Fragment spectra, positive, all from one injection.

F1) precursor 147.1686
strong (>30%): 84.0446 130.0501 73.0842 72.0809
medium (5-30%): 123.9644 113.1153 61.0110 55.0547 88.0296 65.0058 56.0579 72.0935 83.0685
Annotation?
Ion formula C7H20N3+; adduct and structure open. The selected precursor is its M+1 isotope peak. The spectrum may be mixed. tR 12.1 min. Energy setting: 30.

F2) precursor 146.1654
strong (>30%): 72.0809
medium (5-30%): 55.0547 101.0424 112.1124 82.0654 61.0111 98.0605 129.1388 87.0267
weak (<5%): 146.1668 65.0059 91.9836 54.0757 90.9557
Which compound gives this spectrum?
Tentatively spermidine, NCCCCNCCCN (C7H19N3, [M+H]+). Likely class: Organonitrogen compounds. The spectrum may be mixed. tR 12.1 min. Energy setting: 30.
Candidates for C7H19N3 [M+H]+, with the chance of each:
  spermidine, NCCCCNCCCN 0.70
  other 0.30
Peak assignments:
  m/z 146.1668 C7H20N3+ precursor
  m/z 129.1388 C7H17N2+ (NH3 lost)
  m/z 72.0809 C4H10N+ (C3H10N2 lost)
  m/z 55.0547 C4H7+ (C3H13N3 lost)

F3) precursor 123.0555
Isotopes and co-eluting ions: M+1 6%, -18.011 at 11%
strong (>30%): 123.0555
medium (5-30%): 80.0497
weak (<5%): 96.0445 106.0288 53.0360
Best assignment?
Likely Nicotinamide, NC(=O)c1cccnc1 (C6H6N2O, [M+H]+). Likely class: Pyridines and derivatives. tR 12.1 min. Energy setting: 30.
Candidates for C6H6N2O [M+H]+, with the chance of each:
  Nicotinamide, NC(=O)c1cccnc1 0.75
  other 0.25
Peak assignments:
  m/z 123.0555 C6H7N2O+ precursor
  m/z 106.0288 C6H4NO+ (NH3 lost)
  m/z 96.0445 C5H6NO+ (HCN lost)
  m/z 80.0497 C5H6N+ (HNCO lost)

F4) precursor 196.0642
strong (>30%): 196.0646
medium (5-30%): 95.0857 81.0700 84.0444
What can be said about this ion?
Tentative composition C6H14NO4S+. This scan alone may not settle the call. The spectrum may be mixed. tR 12.1 min. Energy setting: 30.
Peak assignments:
  m/z 196.0646 C6H14NO4S+ precursor
  m/z 84.0444 C4H6NO+
  m/z 81.0700 C6H9+

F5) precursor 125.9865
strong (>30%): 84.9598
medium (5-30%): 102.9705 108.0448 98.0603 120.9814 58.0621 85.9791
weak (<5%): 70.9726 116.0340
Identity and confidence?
Probably not a sample metabolite as such: calcium adduct ion, CaC3H4NO2+. tR 12.2 min. Energy setting: 30.

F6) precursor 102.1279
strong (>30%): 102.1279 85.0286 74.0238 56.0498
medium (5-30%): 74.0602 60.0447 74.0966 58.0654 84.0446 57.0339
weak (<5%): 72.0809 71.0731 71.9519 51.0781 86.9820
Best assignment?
C6H16N+; most likely C6H15N as [M+H]+. No structure assigned. The spectrum may be mixed. tR 12.1 min. Energy setting: 30.

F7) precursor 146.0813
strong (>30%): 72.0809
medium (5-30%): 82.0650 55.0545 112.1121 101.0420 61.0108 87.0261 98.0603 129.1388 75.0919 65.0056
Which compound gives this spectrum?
C6H12NO3+; most likely C6H11NO3 as [M+H]+. No structure assigned. Likely class: Carboxylic acids and derivatives. This scan alone may not settle the call. The spectrum may be mixed. tR 12.1 min. Energy setting: 30.
Candidates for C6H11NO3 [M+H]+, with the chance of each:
  2-formamido-3-methylbutanoic acid, CC(C)C(NC=O)C(=O)O 0.06
  3-amino-4-methyl-2-oxopentanoic acid, CC(C)C(N)C(=O)C(=O)O 0.04
  N-Isobutyrylglycine, CC(C)C(=O)NCC(=O)O 0.04
  other 0.86
Peak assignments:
  m/z 98.0603 C5H8NO+ (CH4O2 lost)
  m/z 82.0650 C5H8N+ (CH2O2 + H2O lost)
  m/z 72.0809 C4H10N+ (C2H2O3 lost)
  m/z 55.0545 C4H7+ (C2H5NO3 lost)

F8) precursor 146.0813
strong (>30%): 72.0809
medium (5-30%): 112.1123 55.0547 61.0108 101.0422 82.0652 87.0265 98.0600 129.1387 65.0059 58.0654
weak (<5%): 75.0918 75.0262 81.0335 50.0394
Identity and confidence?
C6H12NO3+; most likely C6H11NO3 as [M+H]+. No structure assigned. Likely class: Carboxylic acids and derivatives. The spectrum may be mixed. tR 12.1 min. Energy setting: 30.
Peak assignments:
  m/z 98.0600 C5H8NO+ (CH4O2 lost)
  m/z 82.0652 C5H8N+ (CH2O2 + H2O lost)
  m/z 72.0809 C4H10N+ (C2H2O3 lost)
  m/z 58.0654 C3H8N+ (C3H4O3 lost)
  m/z 55.0547 C4H7+ (C2H5NO3 lost)

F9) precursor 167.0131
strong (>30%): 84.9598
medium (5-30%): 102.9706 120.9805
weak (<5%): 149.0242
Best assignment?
Reads as inorganic or metal-containing ion. tR 12.1 min. Energy setting: 30.

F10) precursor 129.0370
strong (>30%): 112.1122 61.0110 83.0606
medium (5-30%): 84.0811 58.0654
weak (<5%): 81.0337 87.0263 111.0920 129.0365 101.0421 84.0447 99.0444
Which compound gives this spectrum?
Fragments with one fitting formula: 83.0606 C4H7N2+. Formula: undetermined. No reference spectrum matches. The spectrum may be mixed. tR 12.1 min. Energy setting: 30.

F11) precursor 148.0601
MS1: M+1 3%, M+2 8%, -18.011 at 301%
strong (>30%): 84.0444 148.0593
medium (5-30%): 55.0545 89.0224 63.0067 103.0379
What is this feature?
Tentative composition C5H10NO4+. This scan alone may not settle the call. tR 12.1 min. Energy setting: 30.
Candidates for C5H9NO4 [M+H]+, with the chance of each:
  glutamic acid, NC(CCC(=O)O)C(=O)O 0.22
  other 0.78
Peak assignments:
  m/z 148.0593 C5H10NO4+ precursor
  m/z 84.0444 C4H6NO+ (CH2O2 + H2O lost)
  m/z 55.0545 C4H7+ (CH3NO4 lost)

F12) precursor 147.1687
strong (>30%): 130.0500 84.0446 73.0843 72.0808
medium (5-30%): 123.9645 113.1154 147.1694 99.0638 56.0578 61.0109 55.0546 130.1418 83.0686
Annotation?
Ion formula C7H20N3+; adduct and structure open. The selected precursor is its M+1 isotope peak. The spectrum may be mixed. tR 12.1 min. Energy setting: 30.

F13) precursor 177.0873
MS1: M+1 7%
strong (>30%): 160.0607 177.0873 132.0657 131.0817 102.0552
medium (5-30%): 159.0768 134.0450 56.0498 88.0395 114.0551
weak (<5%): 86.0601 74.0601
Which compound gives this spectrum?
Likely 2-[2-aminoethyl(carboxymethyl)amino]acetic acid, NCCN(CC(=O)O)CC(=O)O (C6H12N2O4, [M+H]+). Likely class: Carboxylic acids and derivatives. tR 12.1 min. Energy setting: 30.
Candidates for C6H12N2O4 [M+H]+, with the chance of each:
  2-[2-aminoethyl(carboxymethyl)amino]acetic acid, NCCN(CC(=O)O)CC(=O)O 0.71
  Ethylenediaminediacetic acid, O=C(O)CNCCNCC(=O)O 0.04
  other 0.25
Peak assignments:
  m/z 177.0873 C6H13N2O4+ precursor
  m/z 160.0607 C6H10NO4+ (NH3 lost)
  m/z 159.0768 C6H11N2O3+ (H2O lost)
  m/z 134.0450 C4H8NO4+ (C2H5N lost)
  m/z 132.0657 C5H10NO3+ (CH3NO lost)
  m/z 131.0817 C5H11N2O2+ (CH2O2 lost)
  m/z 114.0551 C5H8NO2+ (CH5NO2 lost)
  m/z 102.0552 C4H8NO2+ (C2H5NO2 lost)
  m/z 88.0395 C3H6NO2+ (C3H7NO2 lost)
  m/z 56.0498 C3H6N+

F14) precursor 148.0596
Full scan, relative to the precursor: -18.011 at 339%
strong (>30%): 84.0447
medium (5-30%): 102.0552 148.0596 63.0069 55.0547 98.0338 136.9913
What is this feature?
Fragments with one fitting formula: 102.0552 C4H8NO2+, 84.0447 C4H6NO+. Often a marker: 84.0447 (glutamate or glutamine fragment); isomers are possible. Formula: undetermined. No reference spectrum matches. tR 12.1 min. Energy setting: 30.

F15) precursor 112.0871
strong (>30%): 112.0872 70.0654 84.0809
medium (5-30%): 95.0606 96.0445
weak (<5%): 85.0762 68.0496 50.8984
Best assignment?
C5H10N3+; most likely C5H9N3 as [M+H]+. No structure assigned. The spectrum may be mixed. tR 12.1 min. Energy setting: 30.
Candidates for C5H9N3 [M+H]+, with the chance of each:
  2,5-dihydropyrrole-1-carboximidamide, N=C(N)N1CC=CC1 0.14
  Histamine, NCCc1c[nH]cn1 0.10
  other 0.76
Peak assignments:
  m/z 112.0872 C5H10N3+ precursor
  m/z 95.0606 C5H7N2+ (NH3 lost)
  m/z 85.0762 C4H9N2+ (HCN lost)
  m/z 70.0654 C4H8N+ (CH2N2 lost)
  m/z 68.0496 C4H6N+ (CH4N2 lost)

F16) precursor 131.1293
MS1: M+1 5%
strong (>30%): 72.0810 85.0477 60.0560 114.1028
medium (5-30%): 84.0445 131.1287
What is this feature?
Tentatively Agmatine, N=C(N)NCCCCN (C5H14N4, [M+H]+). Likely class: Organonitrogen compounds. tR 12.1 min. Energy setting: 30.
Candidates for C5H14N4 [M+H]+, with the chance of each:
  Agmatine, N=C(N)NCCCCN 0.69
  other 0.31
Peak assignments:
  m/z 131.1287 C5H15N4+ precursor
  m/z 114.1028 C5H12N3+ (NH3 lost)
  m/z 72.0810 C4H10N+ (CH5N3 lost)

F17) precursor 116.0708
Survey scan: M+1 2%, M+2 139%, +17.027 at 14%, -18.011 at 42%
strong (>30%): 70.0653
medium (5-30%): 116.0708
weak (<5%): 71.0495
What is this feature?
C5H10NO2+; most likely C5H9NO2 as [M+H]+. No structure assigned. Likely class: Carboxylic acids and derivatives. This scan alone may not settle the call. tR 12.1 min. Energy setting: 30.
Candidates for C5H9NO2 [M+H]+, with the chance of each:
  Proline, O=C(O)C1CCCN1 0.32
  other 0.68
Peak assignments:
  m/z 116.0708 C5H10NO2+ precursor
  m/z 70.0653 C4H8N+ (CH2O2 lost)

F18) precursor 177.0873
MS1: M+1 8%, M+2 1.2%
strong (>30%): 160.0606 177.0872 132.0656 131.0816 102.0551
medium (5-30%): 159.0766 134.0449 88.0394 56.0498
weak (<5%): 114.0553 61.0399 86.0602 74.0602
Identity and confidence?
Likely 2-[2-aminoethyl(carboxymethyl)amino]acetic acid, NCCN(CC(=O)O)CC(=O)O (C6H12N2O4, [M+H]+). Likely class: Carboxylic acids and derivatives. tR 12.1 min. Energy setting: 30.
Candidates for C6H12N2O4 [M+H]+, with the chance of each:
  2-[2-aminoethyl(carboxymethyl)amino]acetic acid, NCCN(CC(=O)O)CC(=O)O 0.71
  Ethylenediaminediacetic acid, O=C(O)CNCCNCC(=O)O 0.04
  other 0.25
Peak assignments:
  m/z 177.0872 C6H13N2O4+ precursor
  m/z 160.0606 C6H10NO4+ (NH3 lost)
  m/z 159.0766 C6H11N2O3+ (H2O lost)
  m/z 134.0449 C4H8NO4+ (C2H5N lost)
  m/z 132.0656 C5H10NO3+ (CH3NO lost)
  m/z 131.0816 C5H11N2O2+ (CH2O2 lost)
  m/z 114.0553 C5H8NO2+ (CH5NO2 lost)
  m/z 102.0551 C4H8NO2+ (C2H5NO2 lost)
  m/z 88.0394 C3H6NO2+ (C3H7NO2 lost)
  m/z 56.0498 C3H6N+

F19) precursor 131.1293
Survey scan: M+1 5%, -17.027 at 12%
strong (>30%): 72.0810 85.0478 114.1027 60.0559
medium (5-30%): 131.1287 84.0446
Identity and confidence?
Tentatively Agmatine, N=C(N)NCCCCN (C5H14N4, [M+H]+). Likely class: Organonitrogen compounds. tR 12.1 min. Energy setting: 30.
Candidates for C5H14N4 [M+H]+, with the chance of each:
  Agmatine, N=C(N)NCCCCN 0.69
  other 0.31
Peak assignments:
  m/z 131.1287 C5H15N4+ precursor
  m/z 114.1027 C5H12N3+ (NH3 lost)
  m/z 72.0810 C4H10N+ (CH5N3 lost)

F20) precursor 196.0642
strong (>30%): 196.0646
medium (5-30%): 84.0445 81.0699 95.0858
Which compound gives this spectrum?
Likely MES, O=S(=O)(O)CCN1CCOCC1 (C6H13NO4S, [M+H]+). This scan alone may not settle the call. The spectrum may be mixed. tR 12.1 min. Energy setting: 30.
Candidates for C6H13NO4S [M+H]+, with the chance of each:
  MES, O=S(=O)(O)CCN1CCOCC1 0.88
  other 0.12
Peak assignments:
  m/z 196.0646 C6H14NO4S+ precursor
  m/z 84.0445 C4H6NO+
  m/z 81.0699 C6H9+

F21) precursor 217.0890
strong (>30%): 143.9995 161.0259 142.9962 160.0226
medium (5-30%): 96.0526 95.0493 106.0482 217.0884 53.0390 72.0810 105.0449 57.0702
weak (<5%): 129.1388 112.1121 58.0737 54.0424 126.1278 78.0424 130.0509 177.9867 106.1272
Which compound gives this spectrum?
Probably not a sample metabolite as such: magnesium adduct ion, MgC4H16N3O4Na+. tR 12.1 min. Energy setting: 30.

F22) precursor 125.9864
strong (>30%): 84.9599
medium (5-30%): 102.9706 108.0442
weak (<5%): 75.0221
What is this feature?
Probably not a sample metabolite as such: calcium adduct ion, CaC3H4NO2+. tR 12.1 min. Energy setting: 30.

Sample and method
Sample origin: Arabidopsis thaliana
MS platform: Thermo Q Exactive HF hybrid Orbitrap
This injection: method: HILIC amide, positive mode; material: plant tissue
Study: Arabidopsis Nit1 knockout metabolomics
